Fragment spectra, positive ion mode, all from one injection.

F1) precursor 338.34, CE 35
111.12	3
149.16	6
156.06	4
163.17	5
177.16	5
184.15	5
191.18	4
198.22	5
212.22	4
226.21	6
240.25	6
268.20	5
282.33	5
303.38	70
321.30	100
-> The ion is C22H44NO+. A better scan would help confirm this. Retention time: 40.8 min.

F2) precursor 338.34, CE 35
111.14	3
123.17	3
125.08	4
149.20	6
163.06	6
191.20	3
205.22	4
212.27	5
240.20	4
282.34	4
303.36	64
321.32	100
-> The ion is C22H44NO+. A better scan would help confirm this. Retention time: 40.8 min.

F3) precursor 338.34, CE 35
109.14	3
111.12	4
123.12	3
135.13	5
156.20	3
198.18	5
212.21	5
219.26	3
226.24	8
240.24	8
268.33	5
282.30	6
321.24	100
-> Tentative composition C22H44NO+. A better scan would help confirm this. Retention time: 40.9 min.

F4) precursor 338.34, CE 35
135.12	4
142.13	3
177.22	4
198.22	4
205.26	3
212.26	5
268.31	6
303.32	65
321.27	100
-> Tentative composition C22H44NO+. A better scan would help confirm this. Retention time: 40.9 min.

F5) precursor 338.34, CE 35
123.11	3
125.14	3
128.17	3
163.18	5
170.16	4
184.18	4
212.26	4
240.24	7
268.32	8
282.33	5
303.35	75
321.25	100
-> Tentative composition C22H44NO+. A better scan would help confirm this. Retention time: 40.9 min.

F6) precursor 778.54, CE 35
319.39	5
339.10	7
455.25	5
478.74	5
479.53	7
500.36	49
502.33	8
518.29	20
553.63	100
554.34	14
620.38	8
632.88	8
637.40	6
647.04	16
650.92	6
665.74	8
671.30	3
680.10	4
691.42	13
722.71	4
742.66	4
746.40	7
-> Tentative composition C42H78NNaO8P+. This ion alone may not settle the call. Retention time: 40.9 min.

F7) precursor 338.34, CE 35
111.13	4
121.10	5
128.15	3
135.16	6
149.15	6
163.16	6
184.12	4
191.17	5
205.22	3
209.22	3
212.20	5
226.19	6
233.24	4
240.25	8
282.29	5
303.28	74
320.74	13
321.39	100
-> Tentative composition C22H44NO+. A better scan would help confirm this. Retention time: 41.0 min.

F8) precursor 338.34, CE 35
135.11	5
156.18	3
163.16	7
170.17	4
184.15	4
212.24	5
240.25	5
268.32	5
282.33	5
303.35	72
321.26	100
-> Tentative composition C22H44NO+. A better scan would help confirm this. Retention time: 41.0 min.

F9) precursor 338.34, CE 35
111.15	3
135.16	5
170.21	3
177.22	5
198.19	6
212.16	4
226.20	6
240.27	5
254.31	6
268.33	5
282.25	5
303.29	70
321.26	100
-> Tentative composition C22H44NO+. A better scan would help confirm this. Retention time: 41.0 min.

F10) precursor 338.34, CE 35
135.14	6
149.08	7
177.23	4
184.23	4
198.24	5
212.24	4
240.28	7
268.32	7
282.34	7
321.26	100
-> Tentative composition C22H44NO+. A better scan would help confirm this. Retention time: 41.0 min.

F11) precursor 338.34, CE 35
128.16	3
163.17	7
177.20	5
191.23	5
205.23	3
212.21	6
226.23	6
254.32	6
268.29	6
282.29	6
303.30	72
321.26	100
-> The ion is C22H44NO+. A better scan would help confirm this. Retention time: 41.1 min.

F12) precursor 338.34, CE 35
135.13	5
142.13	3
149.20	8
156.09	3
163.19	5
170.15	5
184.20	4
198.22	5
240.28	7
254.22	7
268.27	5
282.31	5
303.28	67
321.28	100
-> The ion is C22H44NO+. A better scan would help confirm this. Retention time: 41.1 min.

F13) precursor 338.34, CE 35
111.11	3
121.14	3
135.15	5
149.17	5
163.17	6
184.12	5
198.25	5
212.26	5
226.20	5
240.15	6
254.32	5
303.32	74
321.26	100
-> The ion is C22H44NO+. A better scan would help confirm this. Retention time: 41.2 min.

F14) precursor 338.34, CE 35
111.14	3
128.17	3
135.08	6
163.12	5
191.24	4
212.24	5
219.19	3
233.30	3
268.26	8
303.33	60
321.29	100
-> The ion is C22H44NO+. A better scan would help confirm this. Retention time: 41.3 min.

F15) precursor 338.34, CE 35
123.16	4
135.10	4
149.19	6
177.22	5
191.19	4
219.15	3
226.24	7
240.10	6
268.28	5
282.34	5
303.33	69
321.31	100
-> The ion is C22H44NO+. A better scan would help confirm this. Retention time: 41.3 min.

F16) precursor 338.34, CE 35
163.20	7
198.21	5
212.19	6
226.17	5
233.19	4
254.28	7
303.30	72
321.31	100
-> The ion is C22H44NO+. A better scan would help confirm this. Retention time: 41.3 min.

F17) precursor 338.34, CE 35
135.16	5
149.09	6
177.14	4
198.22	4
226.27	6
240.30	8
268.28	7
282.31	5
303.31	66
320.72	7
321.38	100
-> The ion is C22H44NO+. A better scan would help confirm this. Retention time: 41.3 min.

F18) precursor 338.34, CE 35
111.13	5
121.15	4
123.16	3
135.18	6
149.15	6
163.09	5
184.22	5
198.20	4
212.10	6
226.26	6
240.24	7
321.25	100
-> The ion is C22H44NO+. A better scan would help confirm this. Retention time: 41.5 min.

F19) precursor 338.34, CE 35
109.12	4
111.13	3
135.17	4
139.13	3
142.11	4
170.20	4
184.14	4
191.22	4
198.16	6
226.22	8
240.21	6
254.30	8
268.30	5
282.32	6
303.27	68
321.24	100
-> The ion is C22H44NO+. A better scan would help confirm this. Retention time: 41.5 min.

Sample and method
Organisms in the study include: Solanum lycopersicum, Solanum peruvianum, Solanum pennellii, Solanum galapagense
Mass spectrometer: LTQ-FT (Thermo Fisher Scientific)
Sample metadata: organism: Solanum galapagense; tissue: fruit; cultivar: LA1408
Data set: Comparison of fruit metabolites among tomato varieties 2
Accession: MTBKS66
